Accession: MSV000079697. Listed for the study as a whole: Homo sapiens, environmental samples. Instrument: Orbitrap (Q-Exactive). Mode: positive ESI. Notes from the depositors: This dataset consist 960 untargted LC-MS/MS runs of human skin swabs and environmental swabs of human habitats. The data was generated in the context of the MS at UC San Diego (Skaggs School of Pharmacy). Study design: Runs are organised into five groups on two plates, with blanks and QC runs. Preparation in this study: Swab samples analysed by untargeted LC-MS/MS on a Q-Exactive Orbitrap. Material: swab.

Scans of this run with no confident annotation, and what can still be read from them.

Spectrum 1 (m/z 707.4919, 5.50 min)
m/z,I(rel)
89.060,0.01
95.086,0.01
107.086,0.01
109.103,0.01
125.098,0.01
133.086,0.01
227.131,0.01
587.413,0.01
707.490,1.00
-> Likely formula C35H72O12 ([M+Na]+, ion C35H72NaO12+). This ion alone may not settle the call.
Peak assignments: m/z 707.490 precursor; m/z 587.413 C30H60NaO9+; m/z 133.086 C6H13O3+; m/z 107.086 C8H11+; m/z 95.086 C7H11+; m/z 89.060 C4H9O2+

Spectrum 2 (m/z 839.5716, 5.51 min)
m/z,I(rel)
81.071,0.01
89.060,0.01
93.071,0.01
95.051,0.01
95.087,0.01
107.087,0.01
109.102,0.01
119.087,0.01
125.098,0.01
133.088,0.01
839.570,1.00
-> Best ion formula, uncertain: C41H84NaO15+. This ion alone may not settle the call.

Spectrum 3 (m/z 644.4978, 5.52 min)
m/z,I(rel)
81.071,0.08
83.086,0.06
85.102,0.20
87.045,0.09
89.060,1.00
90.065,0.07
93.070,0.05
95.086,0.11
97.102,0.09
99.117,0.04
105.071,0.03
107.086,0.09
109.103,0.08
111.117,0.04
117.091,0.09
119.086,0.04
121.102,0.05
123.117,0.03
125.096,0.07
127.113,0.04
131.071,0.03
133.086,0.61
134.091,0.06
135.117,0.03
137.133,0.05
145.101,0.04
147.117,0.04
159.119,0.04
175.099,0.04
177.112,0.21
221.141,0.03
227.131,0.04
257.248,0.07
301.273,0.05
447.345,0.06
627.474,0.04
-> [M+NH4]+ of C32H66O11; a weak lead is CCCCCCCCCCCCOCCOCCOCCOCCOCCOCCOCCOCCOCCOCCO or something close to it. Class: Organooxygen compounds.
Possible structures for C32H66O11 [M+NH4]+ (probability): CCCCCCCCCCCCOCCOCCOCCOCCOCCOCCOCCOCCOCCOCCO 0.63; CC(C)CC(C)CC(CC(C)C)OCCOCCOCCOCCOCCOCCOCCOCCOCCOCCO 0.03; none of these 0.34
Peak assignments: m/z 301.273 C18H37O3+; m/z 257.248 C16H33O2+; m/z 177.112 C8H17O4+; m/z 147.117 C11H15+; m/z 145.101 C11H13+; m/z 137.133 C10H17+; m/z 133.086 C6H13O3+; m/z 117.091 C6H13O2+; m/z 107.086 C8H11+; m/z 97.102 C7H13+; m/z 95.086 C7H11+; m/z 93.070 C7H9+; m/z 89.060 C4H9O2+; m/z 87.045 C4H7O2+; m/z 85.102 C6H13+; m/z 83.086 C6H11+; m/z 81.071 C6H9+

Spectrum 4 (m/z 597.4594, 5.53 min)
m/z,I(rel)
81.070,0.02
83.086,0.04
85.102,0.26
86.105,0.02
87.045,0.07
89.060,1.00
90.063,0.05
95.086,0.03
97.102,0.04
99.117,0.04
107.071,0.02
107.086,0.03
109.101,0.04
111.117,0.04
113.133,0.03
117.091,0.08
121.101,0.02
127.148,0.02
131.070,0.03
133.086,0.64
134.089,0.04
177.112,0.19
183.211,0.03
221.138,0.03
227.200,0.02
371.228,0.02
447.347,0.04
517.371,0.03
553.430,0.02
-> Best ion formula, uncertain: C31H65O10+. The call may need more than this one scan.
Possible structures for C31H64O10 [M+H]+ (probability): CCCCOC(C)COC(C)COC(C)COC(C)COC(C)COC(C)COC(C)COC(C)COC(C)CO 0.09; CCCCOCC(C)OCC(C)OCC(C)OCC(C)OCC(C)OCC(C)OCC(C)OCC(C)OCC(C)O 0.08; none of these 0.83
Peak assignments: m/z 177.112 C8H17O4+; m/z 133.086 C6H13O3+; m/z 117.091 C6H13O2+; m/z 109.101 C8H13+; m/z 97.102 C7H13+; m/z 89.060 C4H9O2+; m/z 87.045 C4H7O2+; m/z 85.102 C6H13+

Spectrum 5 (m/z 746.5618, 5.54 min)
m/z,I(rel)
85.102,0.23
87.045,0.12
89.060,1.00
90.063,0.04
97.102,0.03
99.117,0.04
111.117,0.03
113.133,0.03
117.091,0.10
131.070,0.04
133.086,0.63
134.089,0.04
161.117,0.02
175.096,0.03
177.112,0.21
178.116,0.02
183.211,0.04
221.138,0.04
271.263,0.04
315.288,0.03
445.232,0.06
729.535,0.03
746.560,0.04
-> [M+NH4]+ of C37H76O13; a weak lead is CCCCCCCCCCCCCOCCOCCOCCOCCOCCOCCOCCOCCOCCOCCOCCOCCO or something close to it.
Possible structures for C37H76O13 [M+NH4]+ (probability): CCCCCCCCCCCCCOCCOCCOCCOCCOCCOCCOCCOCCOCCOCCOCCOCCO 0.37; CC(C)CCCCCCCCCCOCCOCCOCCOCCOCCOCCOCCOCCOCCOCCOCCOCCO 0.04; none of these 0.59
Peak assignments: m/z 746.560 precursor; m/z 221.138 C10H21O5+; m/z 183.211 C13H27+; m/z 177.112 C8H17O4+; m/z 133.086 C6H13O3+; m/z 117.091 C6H13O2+; m/z 89.060 C4H9O2+; m/z 87.045 C4H7O2+; m/z 85.102 C6H13+

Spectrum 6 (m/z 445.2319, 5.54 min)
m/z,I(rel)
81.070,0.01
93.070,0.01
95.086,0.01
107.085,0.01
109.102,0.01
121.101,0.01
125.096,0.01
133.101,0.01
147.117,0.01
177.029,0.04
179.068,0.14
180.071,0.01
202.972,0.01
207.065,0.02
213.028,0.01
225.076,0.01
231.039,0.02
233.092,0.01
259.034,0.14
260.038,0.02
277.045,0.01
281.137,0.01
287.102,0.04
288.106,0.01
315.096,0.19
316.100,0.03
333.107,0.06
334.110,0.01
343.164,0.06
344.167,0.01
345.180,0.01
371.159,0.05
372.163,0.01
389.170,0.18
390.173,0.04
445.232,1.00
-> Tentatively dibutyl 2-dibutoxyphosphorylbutanedioate, CCCCOC(=O)CC(C(=O)OCCCC)P(=O)(OCCCC)OCCCC (C20H39O7P, [M+Na]+). Class: Organic phosphonic acids and derivatives.
Possible structures for C20H39O7P [M+Na]+ (probability): dibutyl 2-dibutoxyphosphorylbutanedioate, CCCCOC(=O)CC(C(=O)OCCCC)P(=O)(OCCCC)OCCCC 0.53; CC(C)COC(=O)CC(C(=O)OCC(C)C)P(=O)(OCC(C)C)OCC(C)C (in silico) 0.06; none of these 0.41
Peak assignments: m/z 445.232 precursor; m/z 389.170 C16H31NaO7P+; m/z 371.159 C16H29NaO6P+; m/z 345.180 C15H31NaO5P+; m/z 343.164 C15H29NaO5P+; m/z 333.107 C12H23NaO7P+; m/z 315.096 C12H21NaO6P+; m/z 287.102 C11H21NaO5P+; m/z 277.045 C8H15NaO7P+; m/z 259.034 C8H13NaO6P+; m/z 233.092 C8H19NaO4P+; m/z 231.039 C7H13NaO5P+; m/z 207.065 C11H11O4+; m/z 179.068 C8H12NaO3+; m/z 177.029 C4H11NaO4P+; m/z 109.102 C8H13+; m/z 95.086 C7H11+; m/z 81.070 C6H9+

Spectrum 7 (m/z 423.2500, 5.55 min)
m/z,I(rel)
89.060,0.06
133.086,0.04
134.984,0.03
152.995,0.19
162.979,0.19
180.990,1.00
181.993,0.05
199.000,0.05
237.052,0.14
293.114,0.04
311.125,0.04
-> [M+H]+ of C20H39O7P, probably dibutyl 2-dibutoxyphosphorylbutanedioate, CCCCOC(=O)CC(C(=O)OCCCC)P(=O)(OCCCC)OCCCC.
Possible structures for C20H39O7P [M+H]+ (probability): dibutyl 2-dibutoxyphosphorylbutanedioate, CCCCOC(=O)CC(C(=O)OCCCC)P(=O)(OCCCC)OCCCC 0.75; none of these 0.25
Peak assignments: m/z 311.125 C12H24O7P+; m/z 237.052 C8H14O6P+; m/z 199.000 C4H8O7P+; m/z 180.990 C4H6O6P+; m/z 162.979 C4H4O5P+; m/z 152.995 C3H6O5P+; m/z 89.060 C4H9O2+

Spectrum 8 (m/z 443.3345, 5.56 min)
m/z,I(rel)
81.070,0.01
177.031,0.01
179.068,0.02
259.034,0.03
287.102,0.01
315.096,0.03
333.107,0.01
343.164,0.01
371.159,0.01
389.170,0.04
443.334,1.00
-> Ion formula C23H48NaO6+; adduct and structure open. This ion alone may not settle the call.

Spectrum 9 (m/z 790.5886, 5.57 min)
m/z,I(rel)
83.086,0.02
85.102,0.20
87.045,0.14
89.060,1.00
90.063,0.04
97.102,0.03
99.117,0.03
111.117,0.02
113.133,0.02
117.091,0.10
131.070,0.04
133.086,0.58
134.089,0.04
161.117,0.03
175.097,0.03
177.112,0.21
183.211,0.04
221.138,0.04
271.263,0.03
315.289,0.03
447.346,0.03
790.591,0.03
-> Likely formula C39H80O14 ([M+NH4]+, ion C39H84NO14+).
Possible structures for C39H80O14 [M+NH4]+ (probability): CCCCCCCCCCCCCOCCOCCOCCOCCOCCOCCOCCOCCOCCOCCOCCOCCOCCO 0.45; CC(C)CCCCCCCCCCOCCOCCOCCOCCOCCOCCOCCOCCOCCOCCOCCOCCOCCO 0.05; none of these 0.50
Peak assignments: m/z 790.591 precursor; m/z 177.112 C8H17O4+; m/z 133.086 C6H13O3+; m/z 131.070 C6H11O3+; m/z 117.091 C6H13O2+; m/z 89.060 C4H9O2+; m/z 87.045 C4H7O2+; m/z 85.102 C6H13+

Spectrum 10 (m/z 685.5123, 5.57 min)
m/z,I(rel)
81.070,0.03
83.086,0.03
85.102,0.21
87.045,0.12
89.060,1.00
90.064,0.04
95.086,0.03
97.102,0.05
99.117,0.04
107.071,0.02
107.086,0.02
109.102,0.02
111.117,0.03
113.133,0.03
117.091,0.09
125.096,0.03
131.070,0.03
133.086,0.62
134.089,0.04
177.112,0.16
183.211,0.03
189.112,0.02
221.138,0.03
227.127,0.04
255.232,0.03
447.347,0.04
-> Small ions: 133.086 C6H13O3+, 117.091 C6H13O2+, 97.102 C7H13+, 89.060 C4H9O2+, 87.045 C4H7O2+, 85.102 C6H13+. Possible markers: 133.086 (polyethylene glycol unit), 89.060 (polyethylene glycol unit).

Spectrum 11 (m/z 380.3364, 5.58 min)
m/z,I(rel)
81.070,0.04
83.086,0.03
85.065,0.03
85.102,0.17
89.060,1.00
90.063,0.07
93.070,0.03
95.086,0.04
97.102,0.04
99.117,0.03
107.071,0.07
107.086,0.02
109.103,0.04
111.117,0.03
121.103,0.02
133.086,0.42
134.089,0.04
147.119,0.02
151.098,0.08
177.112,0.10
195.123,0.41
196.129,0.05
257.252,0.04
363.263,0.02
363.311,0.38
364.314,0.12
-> Likely 3,6,9,12-Tetraoxatetracosan-1-ol, CCCCCCCCCCCCOCCOCCOCCOCCO or a close isomer (C20H42O5, [M+NH4]+). Class: Organooxygen compounds.
Possible structures for C20H42O5 [M+NH4]+ (probability): 3,6,9,12-Tetraoxatetracosan-1-ol, CCCCCCCCCCCCOCCOCCOCCOCCO 0.81; 2-[2-[2-[2-(3-methylundecoxy)ethoxy]ethoxy]ethoxy]ethanol, CCCCCCCCC(C)CCOCCOCCOCCOCCO 0.06; none of these 0.13
Peak assignments: m/z 363.311 C20H43O5+; m/z 195.123 C8H19O5+; m/z 107.071 C4H11O3+; m/z 97.102 C7H13+; m/z 95.086 C7H11+; m/z 85.102 C6H13+; m/z 81.070 C6H9+

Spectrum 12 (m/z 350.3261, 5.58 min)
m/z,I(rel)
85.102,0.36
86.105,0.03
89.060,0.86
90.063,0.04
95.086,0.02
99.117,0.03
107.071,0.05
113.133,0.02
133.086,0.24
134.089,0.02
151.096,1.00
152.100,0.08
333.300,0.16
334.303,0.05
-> [M+NH4]+ of C19H40O4; a weak lead is 2-[2-(2-tridecoxyethoxy)ethoxy]ethanol, CCCCCCCCCCCCCOCCOCCOCCO or something close to it. Class: Organooxygen compounds.
Possible structures for C19H40O4 [M+NH4]+ (probability): 2-[2-(2-tridecoxyethoxy)ethoxy]ethanol, CCCCCCCCCCCCCOCCOCCOCCO 0.56; 2-[2-[2-(11-methyldodecoxy)ethoxy]ethoxy]ethanol, CC(C)CCCCCCCCCCOCCOCCOCCO 0.07; none of these 0.37
Peak assignments: m/z 333.300 C19H41O4+; m/z 151.096 C6H15O4+; m/z 107.071 C4H11O3+; m/z 85.102 C6H13+

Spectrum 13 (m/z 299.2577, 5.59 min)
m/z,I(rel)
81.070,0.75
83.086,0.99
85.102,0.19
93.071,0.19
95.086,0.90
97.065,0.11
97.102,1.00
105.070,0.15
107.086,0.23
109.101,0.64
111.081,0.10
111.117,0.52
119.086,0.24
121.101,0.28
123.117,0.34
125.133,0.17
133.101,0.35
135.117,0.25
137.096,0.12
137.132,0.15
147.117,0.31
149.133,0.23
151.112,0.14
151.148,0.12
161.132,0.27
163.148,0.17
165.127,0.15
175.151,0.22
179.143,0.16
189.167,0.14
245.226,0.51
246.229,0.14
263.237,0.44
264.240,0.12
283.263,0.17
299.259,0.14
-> Likely formula C18H34O3 ([M+H]+, ion C18H35O3+).
Possible structures for C18H34O3 [M+H]+ (probability): FA 18:1+1O, CCCCCCCCC1OC1CCCCCCCC(=O)O 0.31; 10-Oxooctadecanoic acid, CCCCCCCCC(=O)CCCCCCCCC(=O)O 0.05; 12-Oxooctadecanoic acid, CCCCCCC(=O)CCCCCCCCCCC(=O)O 0.04; none of these 0.60
Peak assignments: m/z 299.259 precursor; m/z 263.237 C18H31O+; m/z 245.226 C18H29+; m/z 163.148 C12H19+; m/z 161.132 C12H17+; m/z 151.148 C11H19+; m/z 151.112 C10H15O+; m/z 149.133 C11H17+; m/z 147.117 C11H15+; m/z 137.132 C10H17+; m/z 137.096 C9H13O+; m/z 135.117 C10H15+; m/z 133.101 C10H13+; m/z 125.133 C9H17+; m/z 123.117 C9H15+; m/z 119.086 C9H11+; m/z 111.117 C8H15+; m/z 111.081 C7H11O+; m/z 109.101 C8H13+; m/z 107.086 C8H11+; m/z 105.070 C8H9+; m/z 97.102 C7H13+; m/z 97.065 C6H9O+; m/z 95.086 C7H11+; m/z 85.102 C6H13+; m/z 83.086 C6H11+; m/z 81.070 C6H9+

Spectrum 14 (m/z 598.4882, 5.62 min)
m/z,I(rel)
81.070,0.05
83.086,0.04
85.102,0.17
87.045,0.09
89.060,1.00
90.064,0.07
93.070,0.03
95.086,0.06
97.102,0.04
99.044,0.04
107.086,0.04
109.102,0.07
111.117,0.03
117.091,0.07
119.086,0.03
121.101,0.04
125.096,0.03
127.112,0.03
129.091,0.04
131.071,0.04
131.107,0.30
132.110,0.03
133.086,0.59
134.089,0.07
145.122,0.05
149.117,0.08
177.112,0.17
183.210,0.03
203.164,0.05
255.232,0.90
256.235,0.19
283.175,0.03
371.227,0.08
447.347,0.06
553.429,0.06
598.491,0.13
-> Best ion formula, uncertain: C31H68NO9+. This scan alone may not settle the call.
Possible structures for C31H64O9 [M+NH4]+ (probability): CCCCCCCCCCCCCCCOCCOCCOCCOCCOCCOCCOCCOCCO 0.24; CCCCCCCCCCCCOCCOCCOCCOCCOCCOCCOCCOCCOC(C)C 0.03; none of these 0.73
Peak assignments: m/z 598.491 precursor; m/z 371.227 C16H35O9+; m/z 255.232 C16H31O2+; m/z 203.164 C11H23O3+; m/z 149.117 C7H17O3+; m/z 145.122 C8H17O2+; m/z 131.107 C7H15O2+; m/z 117.091 C6H13O2+; m/z 109.102 C8H13+; m/z 107.086 C8H11+; m/z 97.102 C7H13+; m/z 95.086 C7H11+; m/z 87.045 C4H7O2+; m/z 85.102 C6H13+; m/z 81.070 C6H9+

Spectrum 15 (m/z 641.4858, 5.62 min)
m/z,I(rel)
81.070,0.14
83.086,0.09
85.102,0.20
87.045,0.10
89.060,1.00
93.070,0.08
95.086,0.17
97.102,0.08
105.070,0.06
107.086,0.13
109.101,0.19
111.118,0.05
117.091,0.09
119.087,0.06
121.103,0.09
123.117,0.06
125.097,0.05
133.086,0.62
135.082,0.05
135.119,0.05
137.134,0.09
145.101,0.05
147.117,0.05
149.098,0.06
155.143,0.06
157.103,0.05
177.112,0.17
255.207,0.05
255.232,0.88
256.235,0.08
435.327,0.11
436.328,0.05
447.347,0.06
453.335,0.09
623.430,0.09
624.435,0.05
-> Likely formula C33H68O11 ([M+H]+, ion C33H69O11+). This scan alone may not settle the call.
Possible structures for C33H68O11 [M+H]+ (probability): C13-Alcohol-10-ethoxylate, CCCCCCCCCCCCCOCCOCCOCCOCCOCCOCCOCCOCCOCCOCCO 0.10; none of these 0.90
Peak assignments: m/z 255.232 C16H31O2+; m/z 177.112 C8H17O4+; m/z 155.143 C10H19O+; m/z 147.117 C11H15+; m/z 145.101 C11H13+; m/z 133.086 C6H13O3+; m/z 123.117 C9H15+; m/z 117.091 C6H13O2+; m/z 109.101 C8H13+; m/z 107.086 C8H11+; m/z 105.070 C8H9+; m/z 97.102 C7H13+; m/z 95.086 C7H11+; m/z 93.070 C7H9+; m/z 89.060 C4H9O2+; m/z 87.045 C4H7O2+; m/z 85.102 C6H13+; m/z 83.086 C6H11+; m/z 81.070 C6H9+

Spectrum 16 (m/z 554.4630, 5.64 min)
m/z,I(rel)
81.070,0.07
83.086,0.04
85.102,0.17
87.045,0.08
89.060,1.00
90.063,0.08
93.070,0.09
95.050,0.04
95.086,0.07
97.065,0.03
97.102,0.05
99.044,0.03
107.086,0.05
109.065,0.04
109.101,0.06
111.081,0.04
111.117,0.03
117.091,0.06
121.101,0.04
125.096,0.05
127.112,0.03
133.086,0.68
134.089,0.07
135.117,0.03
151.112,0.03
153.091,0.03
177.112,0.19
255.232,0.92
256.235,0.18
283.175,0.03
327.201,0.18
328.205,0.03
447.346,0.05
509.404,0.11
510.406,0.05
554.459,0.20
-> Best ion formula, uncertain: C29H64NO8+.
Possible structures for C29H60O8 [M+NH4]+ (probability): CCCCCCCCCCCCCCCOCCOCCOCCOCCOCCOCCOCCO 0.36; none of these 0.64
Peak assignments: m/z 554.459 precursor; m/z 509.404 C27H57O8+; m/z 327.201 C14H31O8+; m/z 255.232 C16H31O2+; m/z 117.091 C6H13O2+; m/z 109.101 C8H13+; m/z 107.086 C8H11+; m/z 97.102 C7H13+; m/z 95.086 C7H11+; m/z 95.050 C6H7O+; m/z 93.070 C7H9+; m/z 87.045 C4H7O2+; m/z 85.102 C6H13+; m/z 83.086 C6H11+; m/z 81.070 C6H9+
